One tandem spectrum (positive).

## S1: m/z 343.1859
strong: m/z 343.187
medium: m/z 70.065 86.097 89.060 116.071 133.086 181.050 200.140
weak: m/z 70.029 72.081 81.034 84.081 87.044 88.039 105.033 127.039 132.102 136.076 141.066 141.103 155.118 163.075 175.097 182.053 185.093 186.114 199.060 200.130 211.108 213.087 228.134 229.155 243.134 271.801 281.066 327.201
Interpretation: Best ion formula, uncertain: C16H27N2O6+. Observed at 1.3 min.
Peak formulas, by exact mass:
m/z 343.187 C16H27N2O6+ precursor
m/z 243.134 C11H19N2O4+ (loss of C5H8O2)
m/z 229.155 C11H21N2O3+ (loss of C5H6O3)
m/z 213.087 C9H13N2O4+ (loss of C7H14O2)
m/z 211.108 C10H15N2O3+ (loss of C6H12O3)
m/z 199.060 C9H11O5+ (loss of C7H16N2O)
m/z 186.114 C9H16NO3+ (loss of C7H11NO3)
m/z 185.093 C8H13N2O3+ (loss of C8H14O3)
m/z 181.050 C9H9O4+ (loss of C7H18N2O2)
m/z 175.097 C8H15O4+ (loss of C8H12N2O2)
m/z 163.075 C10H11O2+ (loss of C6H16N2O4)
m/z 155.118 C8H15N2O+ (loss of C8H12O5)
m/z 141.103 C7H13N2O+
m/z 141.066 C6H9N2O2+
m/z 136.076 C8H10NO+
m/z 133.086 C6H13O3+
m/z 132.102 C6H14NO2+
m/z 127.039 C6H7O3+
m/z 116.071 C5H10NO2+
m/z 105.033 C7H5O+
m/z 89.060 C4H9O2+
m/z 88.039 C3H6NO2+
m/z 87.044 C4H7O2+
m/z 86.097 C5H12N+
m/z 84.081 C5H10N+
m/z 81.034 C5H5O+
m/z 72.081 C4H10N+
m/z 70.065 C4H8N+
m/z 70.029 C3H4NO+

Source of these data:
Sample origin: Homo sapiens
Mass spectrometer: Q Exactive
Study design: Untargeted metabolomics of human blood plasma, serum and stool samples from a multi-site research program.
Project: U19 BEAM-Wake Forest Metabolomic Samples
Keywords: Serum, Plasma, Fecal
